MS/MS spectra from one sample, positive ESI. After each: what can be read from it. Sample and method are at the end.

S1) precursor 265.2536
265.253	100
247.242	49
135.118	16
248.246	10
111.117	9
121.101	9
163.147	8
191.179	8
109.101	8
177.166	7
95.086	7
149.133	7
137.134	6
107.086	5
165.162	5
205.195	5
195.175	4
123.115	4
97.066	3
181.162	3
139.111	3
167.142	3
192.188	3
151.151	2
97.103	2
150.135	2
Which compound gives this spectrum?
C18H33O+; most likely C18H32O as [M+H]+. No structure assigned. (p = 0.71). Eluted at 8.1 min.
Peak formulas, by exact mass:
- 95.086 C7H11+
- 97.066 C6H9O+
- 107.086 C8H11+
- 109.101 C8H13+
- 111.117 C8H15+
- 121.101 C9H13+
- 135.118 C10H15+
- 139.111 C9H15O+
- 149.133 C11H17+
- 167.142 C11H19O+ (loss of C7H14)
- 191.179 C14H23+ (loss of C4H10O)
- 195.175 C13H23O+ (loss of C5H10)
- 205.195 C15H25+ (loss of C3H8O)
- 247.242 C18H31+ (loss of H2O)
- 265.253 C18H33O+ precursor

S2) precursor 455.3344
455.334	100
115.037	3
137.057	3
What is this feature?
Ion formula probably C24H48NaO6+. A better scan would help confirm this. (p = 0.70). Eluted at 8.1 min.
Candidates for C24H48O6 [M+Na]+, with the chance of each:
- Octadecyl D-glucoside, CCCCCCCCCCCCCCCCCCOC1OC(CO)C(O)C(O)C1O: 22%
- 3-(2,3-Dihydroxypropoxy)-2-hydroxypropyl stearate, CCCCCCCCCCCCCCCCCC(=O)OCC(O)COCC(O)CO: 5%
- not listed: 73%
Peak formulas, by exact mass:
- 115.037 C3H8NaO3+
- 137.057 C6H10NaO2+
- 455.334 C24H48NaO6+ precursor

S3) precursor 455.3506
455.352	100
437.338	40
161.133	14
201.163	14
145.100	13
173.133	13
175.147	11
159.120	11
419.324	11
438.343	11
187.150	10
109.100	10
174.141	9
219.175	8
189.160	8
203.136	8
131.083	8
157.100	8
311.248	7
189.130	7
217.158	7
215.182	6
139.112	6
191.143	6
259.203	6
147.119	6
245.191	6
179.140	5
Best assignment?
Composition C30H47O3+; not identified further. Eluted at 8.2 min.

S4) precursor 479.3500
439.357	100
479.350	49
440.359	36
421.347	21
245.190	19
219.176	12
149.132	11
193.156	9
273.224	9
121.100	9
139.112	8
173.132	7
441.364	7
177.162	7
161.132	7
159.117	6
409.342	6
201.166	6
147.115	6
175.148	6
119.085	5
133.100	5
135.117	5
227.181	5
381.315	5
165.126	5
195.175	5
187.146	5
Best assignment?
C30H48NaO3+; most likely C30H48O3 as [M+Na]+. No structure assigned. This ion alone may not settle the call. (p = 0.81). Eluted at 8.5 min.
Peak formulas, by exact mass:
- 119.085 C9H11+
- 121.100 C9H13+
- 133.100 C10H13+
- 135.117 C10H15+
- 139.112 C9H15O+
- 149.132 C11H17+
- 159.117 C12H15+
- 161.132 C12H17+
- 165.126 C9H18NaO+
- 173.132 C13H17+
- 175.148 C13H19+
- 193.156 C11H22NaO+
- 195.175 C13H23O+
- 219.176 C15H23O+
- 227.181 C17H23+
- 245.190 C17H25O+
- 409.342 C27H46NaO+ (loss of C3H2O2)
- 421.347 C30H45O+ (loss of H3NaO2)
- 479.350 C30H48NaO3+ precursor

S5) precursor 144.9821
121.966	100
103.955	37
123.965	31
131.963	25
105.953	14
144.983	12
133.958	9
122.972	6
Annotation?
Likely inorganic or metal-containing ion. (p = 0.80). Eluted at 8.6 min.

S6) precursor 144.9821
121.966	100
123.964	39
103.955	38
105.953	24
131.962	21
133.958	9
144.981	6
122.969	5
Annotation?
Likely inorganic or metal-containing ion. (p = 0.80). Eluted at 8.7 min.

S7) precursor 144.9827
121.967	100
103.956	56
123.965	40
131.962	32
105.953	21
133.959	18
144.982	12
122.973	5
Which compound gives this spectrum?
Likely inorganic or metal-containing ion. (p = 0.80). Eluted at 8.7 min.

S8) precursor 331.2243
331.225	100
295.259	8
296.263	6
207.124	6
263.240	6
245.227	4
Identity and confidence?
Ion formula probably C19H32NaO3+. This ion alone may not settle the call. Eluted at 8.8 min.

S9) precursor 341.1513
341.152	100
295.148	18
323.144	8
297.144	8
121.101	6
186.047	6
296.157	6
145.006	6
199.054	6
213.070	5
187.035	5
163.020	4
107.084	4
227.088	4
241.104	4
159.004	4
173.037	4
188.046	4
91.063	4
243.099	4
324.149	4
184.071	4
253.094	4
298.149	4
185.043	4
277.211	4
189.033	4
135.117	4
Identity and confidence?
Ion formula probably C18H26ClO4+. A better scan would help confirm this. Eluted at 8.8 min.

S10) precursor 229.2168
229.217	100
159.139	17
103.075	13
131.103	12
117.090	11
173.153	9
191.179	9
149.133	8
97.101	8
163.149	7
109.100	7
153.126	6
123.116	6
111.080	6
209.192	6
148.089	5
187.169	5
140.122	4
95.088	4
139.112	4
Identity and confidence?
Composition C14H29O2+; not identified further. (p = 0.99). Eluted at 8.9 min.
Peak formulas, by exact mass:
- 97.101 C7H13+
- 103.075 C5H11O2+
- 109.100 C8H13+
- 111.080 C7H11O+
- 117.090 C6H13O2+
- 123.116 C9H15+
- 149.133 C11H17+ (loss of C3H12O2)
- 163.149 C12H19+ (loss of C2H10O2)
- 173.153 C10H21O2+ (loss of C4H8)
- 187.169 C11H23O2+ (loss of C3H6)
- 229.217 C14H29O2+ precursor

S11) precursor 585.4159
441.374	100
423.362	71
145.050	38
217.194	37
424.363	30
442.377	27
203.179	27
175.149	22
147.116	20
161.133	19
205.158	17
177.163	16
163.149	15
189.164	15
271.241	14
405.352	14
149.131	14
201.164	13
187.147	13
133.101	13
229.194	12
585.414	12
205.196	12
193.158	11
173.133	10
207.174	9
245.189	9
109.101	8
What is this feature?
Ion formula probably C36H57O6+. (p = 0.86). Eluted at 9.0 min.
Peak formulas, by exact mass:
- 109.101 C8H13+
- 133.101 C10H13+
- 145.050 C6H9O4+
- 147.116 C11H15+
- 161.133 C12H17+
- 163.149 C12H19+
- 173.133 C13H17+
- 175.149 C13H19+
- 187.147 C14H19+
- 189.164 C14H21+
- 193.158 C13H21O+
- 201.164 C15H21+
- 203.179 C15H23+
- 205.158 C14H21O+
- 205.196 C15H25+
- 207.174 C14H23O+
- 217.194 C16H25+
- 229.194 C17H25+
- 245.189 C17H25O+
- 271.241 C20H31+
- 405.352 C30H45+
- 423.362 C30H47O+
- 441.374 C30H49O2+
- 585.414 C36H57O6+ precursor

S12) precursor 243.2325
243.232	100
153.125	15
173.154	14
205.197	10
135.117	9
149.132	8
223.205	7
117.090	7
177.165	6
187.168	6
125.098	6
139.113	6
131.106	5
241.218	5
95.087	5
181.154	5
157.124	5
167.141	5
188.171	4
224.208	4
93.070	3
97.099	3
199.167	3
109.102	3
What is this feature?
C15H31O2+; most likely C15H30O2 as [M+H]+. No structure assigned. Eluted at 9.3 min.

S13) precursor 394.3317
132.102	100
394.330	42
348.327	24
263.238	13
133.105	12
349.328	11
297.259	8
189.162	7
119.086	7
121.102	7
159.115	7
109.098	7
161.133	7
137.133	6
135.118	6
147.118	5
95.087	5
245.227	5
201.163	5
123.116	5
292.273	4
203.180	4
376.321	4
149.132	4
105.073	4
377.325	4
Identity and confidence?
Probably FA 18:2 amide of leucine, C24H43NO3, as [M+H]+. (p = 0.70). Eluted at 9.4 min.
Peak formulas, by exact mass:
- 119.086 C9H11+
- 121.102 C9H13+
- 132.102 C6H14NO2+
- 135.118 C10H15+
- 137.133 C10H17+
- 161.133 C12H17+
- 201.163 C15H21+
- 203.180 C15H23+
- 245.227 C18H29+
- 263.238 C18H31O+
- 297.259 C22H33+ (loss of C2H11NO3)
- 348.327 C23H42NO+ (loss of CH2O2)
- 376.321 C24H42NO2+ (loss of H2O)
- 394.330 C24H44NO3+ precursor

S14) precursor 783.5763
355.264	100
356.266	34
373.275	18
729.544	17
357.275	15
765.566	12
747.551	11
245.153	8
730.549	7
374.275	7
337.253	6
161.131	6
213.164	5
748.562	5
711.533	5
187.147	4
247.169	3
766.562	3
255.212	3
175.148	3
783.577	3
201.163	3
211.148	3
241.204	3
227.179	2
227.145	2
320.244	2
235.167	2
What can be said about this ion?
[M+H]+ of C48H78O8; a weak lead is CC(CCC(=O)O)C1CCC2C3C(O)CC4CC(OC(=O)CCC(C)C5CCC6C7C(O)CC8CC(O)CCC8(C)C7CC(O)C56C)CCC4(C)C3CCC12C or something close to it. (p = 0.51). Eluted at 9.5 min.
Candidates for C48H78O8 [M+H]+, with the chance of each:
- CC(CCC(=O)O)C1CCC2C3C(O)CC4CC(OC(=O)CCC(C)C5CCC6C7C(O)CC8CC(O)CCC8(C)C7CC(O)C56C)CCC4(C)C3CCC12C: 24%
- CC(CCC(=O)OC1CCC2(C)C(C1)CC(O)C1C2CC(O)C2(C)C(C(C)CCC(=O)O)CCC12)C1CCC2C3CCC4CC(O)CCC4(C)C3CC(O)C12C: 12%
- CC(CCC(=O)OC1CCC2(C)C(C1)CC(O)C1C2CC(O)C2(C)C(C(C)CCC(=O)O)CCC12)C1CCC2C3C(O)CC4CC(O)CCC4(C)C3CCC12C: 7%
- not listed: 57%
Peak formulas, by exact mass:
- 161.131 C12H17+
- 187.147 C14H19+
- 213.164 C16H21+
- 245.153 C16H21O2+
- 337.253 C24H33O+
- 355.264 C24H35O2+
- 373.275 C24H37O3+
- 711.533 C48H71O4+ (loss of H8O4)
- 729.544 C48H73O5+ (loss of 3 H2O)
- 747.551 C48H75O6+ (loss of 2 H2O)
- 765.566 C48H77O7+ (loss of H2O)
- 783.577 C48H79O8+ precursor

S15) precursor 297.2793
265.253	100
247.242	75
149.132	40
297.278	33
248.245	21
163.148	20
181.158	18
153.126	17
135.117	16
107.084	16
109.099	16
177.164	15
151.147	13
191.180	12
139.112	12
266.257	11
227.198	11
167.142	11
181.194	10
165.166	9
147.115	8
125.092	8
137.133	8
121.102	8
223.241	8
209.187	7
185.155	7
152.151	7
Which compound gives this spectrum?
C19H37O2+; most likely C19H36O2 as [M+H]+. No structure assigned. Class: Fatty Acyls. (p = 0.93). Eluted at 9.5 min.
Peak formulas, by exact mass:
- 121.102 C9H13+
- 135.117 C10H15+
- 137.133 C10H17+
- 139.112 C9H15O+
- 149.132 C11H17+
- 151.147 C11H19+
- 153.126 C10H17O+
- 163.148 C12H19+
- 181.158 C12H21O+
- 223.241 C16H31+ (loss of C3H6O2)
- 247.242 C18H31+ (loss of CH6O2)
- 265.253 C18H33O+ (loss of CH4O)
- 297.278 C19H37O2+ precursor

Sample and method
Organism: Homo sapiens
MS platform: maXis
Study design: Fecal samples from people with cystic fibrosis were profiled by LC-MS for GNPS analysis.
Clinical group: cystic fibrosis
Material: feces
Data set: CF Fecal study
